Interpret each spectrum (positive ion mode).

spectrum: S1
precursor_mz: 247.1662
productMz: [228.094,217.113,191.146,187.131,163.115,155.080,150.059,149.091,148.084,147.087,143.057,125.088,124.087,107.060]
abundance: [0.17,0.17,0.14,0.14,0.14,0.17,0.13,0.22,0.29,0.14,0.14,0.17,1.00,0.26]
Ion formula probably C12H19N6+. Some main peaks are unassigned, so the spectrum may be mixed. Observed at 9.5 min.

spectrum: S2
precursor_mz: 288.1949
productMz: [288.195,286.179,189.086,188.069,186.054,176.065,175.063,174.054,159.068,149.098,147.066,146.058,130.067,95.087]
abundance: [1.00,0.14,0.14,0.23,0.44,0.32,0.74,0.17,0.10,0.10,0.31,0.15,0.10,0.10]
Ion formula probably C18H26NO2+. Observed at 9.6 min.

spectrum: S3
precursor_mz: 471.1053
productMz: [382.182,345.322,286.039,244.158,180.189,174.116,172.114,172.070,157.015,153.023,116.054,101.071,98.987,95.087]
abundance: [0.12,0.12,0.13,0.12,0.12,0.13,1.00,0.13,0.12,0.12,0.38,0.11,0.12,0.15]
Fragments with one fitting formula: 101.071 C4H9N2O+. No confident formula. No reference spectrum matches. Observed at 9.6 min.

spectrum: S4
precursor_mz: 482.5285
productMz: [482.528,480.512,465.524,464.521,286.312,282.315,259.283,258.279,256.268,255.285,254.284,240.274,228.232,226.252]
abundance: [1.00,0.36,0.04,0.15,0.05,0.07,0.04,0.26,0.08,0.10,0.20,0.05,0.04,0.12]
Likely formula C32H67NO ([M+H]+, ion C32H68NO+). Observed at 9.8 min.
Possible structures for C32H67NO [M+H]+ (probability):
  0.26 N-hexadecylhexadecan-1-amine oxide, CCCCCCCCCCCCCCCC[NH+]([O-])CCCCCCCCCCCCCCCC
  0.03 CCCCCCCCCCCCCCCCCC[NH+]([O-])CCCCCCCCCCCCCC (in silico)
  0.71 none of these
Fragment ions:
  226.252 C15H32N+
  228.232 C14H30NO+
  254.284 C17H36N+
  258.279 C16H36NO+
  282.315 C19H40N+
  286.312 C18H40NO+
  464.521 C32H66N+
  482.528 C32H68NO+ precursor

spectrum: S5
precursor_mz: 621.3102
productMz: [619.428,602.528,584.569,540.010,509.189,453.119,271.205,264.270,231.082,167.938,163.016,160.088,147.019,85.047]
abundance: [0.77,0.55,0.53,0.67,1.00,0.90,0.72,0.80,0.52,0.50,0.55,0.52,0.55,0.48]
The ion is C33H51O7P2+. This scan alone may not settle the call. Observed at 10.0 min.

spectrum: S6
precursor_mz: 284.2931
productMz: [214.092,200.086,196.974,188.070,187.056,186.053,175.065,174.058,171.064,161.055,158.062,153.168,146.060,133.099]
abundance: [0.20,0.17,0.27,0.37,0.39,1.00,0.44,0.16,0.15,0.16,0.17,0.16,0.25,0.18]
Ion formula probably C18H38NO+. This scan alone may not settle the call. Some main peaks are unassigned, so the spectrum may be mixed. Observed at 10.0 min.

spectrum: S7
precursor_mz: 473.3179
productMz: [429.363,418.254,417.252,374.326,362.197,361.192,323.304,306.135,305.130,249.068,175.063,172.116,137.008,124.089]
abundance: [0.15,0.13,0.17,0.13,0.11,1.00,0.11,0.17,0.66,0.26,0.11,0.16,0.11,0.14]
Likely formula C29H45O3P ([M+H]+, ion C29H46O3P+). This scan alone may not settle the call. Observed at 10.0 min.
Possible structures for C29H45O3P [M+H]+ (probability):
  0.22 CC(C)(C)c1ccc(OP(C)(=O)Oc2ccc(C(C)(C)C)cc2C(C)(C)C)c(C(C)(C)C)c1
  0.12 bis(2,4-ditert-butylphenyl) methyl phosphite, COP(Oc1ccc(C(C)(C)C)cc1C(C)(C)C)Oc1ccc(C(C)(C)C)cc1C(C)(C)C
  0.10 Cc1cc(C(C)(C)C)c(OP(O)Oc2ccc(C(C)(C)C)cc2C(C)(C)C)c(C(C)(C)C)c1
  0.56 none of these
Fragment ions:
  305.130 C17H22O3P+
  361.192 C21H30O3P+
  417.252 C25H38O3P+

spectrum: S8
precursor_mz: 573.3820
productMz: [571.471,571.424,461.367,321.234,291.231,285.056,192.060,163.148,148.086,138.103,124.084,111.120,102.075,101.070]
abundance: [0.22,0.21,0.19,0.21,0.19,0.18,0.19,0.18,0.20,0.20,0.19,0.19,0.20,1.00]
Fragments with one fitting formula: 163.148 C12H19+, 101.070 C4H9N2O+. No confident formula. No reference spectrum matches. Observed at 10.0 min.

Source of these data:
Organism or sample type: Pseudomonas aeruginosa
MS platform: maXis
Treatment: no bicarbonate (control)
Strain: PACF09
Project: Bicarbonate and Pseudomonas 3D
Accession: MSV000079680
